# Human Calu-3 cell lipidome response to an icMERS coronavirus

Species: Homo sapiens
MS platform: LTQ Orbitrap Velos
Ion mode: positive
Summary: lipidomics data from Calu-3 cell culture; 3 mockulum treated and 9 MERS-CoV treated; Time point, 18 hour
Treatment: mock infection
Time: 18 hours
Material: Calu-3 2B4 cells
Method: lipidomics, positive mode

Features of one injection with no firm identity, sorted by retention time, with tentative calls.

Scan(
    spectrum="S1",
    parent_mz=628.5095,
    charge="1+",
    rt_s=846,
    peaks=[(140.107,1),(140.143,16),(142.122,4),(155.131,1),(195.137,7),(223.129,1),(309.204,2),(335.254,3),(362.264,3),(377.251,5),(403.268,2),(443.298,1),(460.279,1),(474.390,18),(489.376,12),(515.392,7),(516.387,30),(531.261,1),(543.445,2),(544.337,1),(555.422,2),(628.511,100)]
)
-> Candidate ion formulas, none certain: C36H70NO7+ (score 0.75, explains 83%). Assuming C36H70NO7+: peaks explained: 555.422 C32H59O7+, 516.387 C28H54NO7+, 515.392 C29H55O7+, 489.376 C27H53O7+, 443.298 C24H43O7+, 403.268 C21H39O7+, 377.251 C19H37O7+, 309.204 C18H29O4+, 195.137 C12H19O2+, 142.122 C8H16NO+, 140.143 C9H18N+. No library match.

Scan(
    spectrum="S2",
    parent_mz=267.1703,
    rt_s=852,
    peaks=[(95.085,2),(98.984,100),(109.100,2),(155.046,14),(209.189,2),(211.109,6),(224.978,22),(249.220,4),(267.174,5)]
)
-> [M+H]+ of C12H27O4P, probably Tributyl phosphate, CCCCOP(=O)(OCCCC)OCCCC. Class: Organic phosphoric acids and derivatives.
Candidates for C12H27O4P [M+H]+, with the chance of each: Tributyl phosphate, CCCCOP(=O)(OCCCC)OCCCC (88%) | none of these (12%)
Peak formulas, by exact mass: 267.174: precursor | 211.109: C8H20O4P+ from *OP(=O)(OCCCC)OCCCC | 155.046: C4H12O4P+ loss of C8H16 | 98.984: H4O4P+ loss of C12H24

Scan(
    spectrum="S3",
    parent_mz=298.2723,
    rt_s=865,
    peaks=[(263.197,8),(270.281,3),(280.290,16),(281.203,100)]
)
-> Tentative composition C18H36NO2+. Another ion of the same compound would help confirm this. Much of the strong signal is not assigned to this ion.
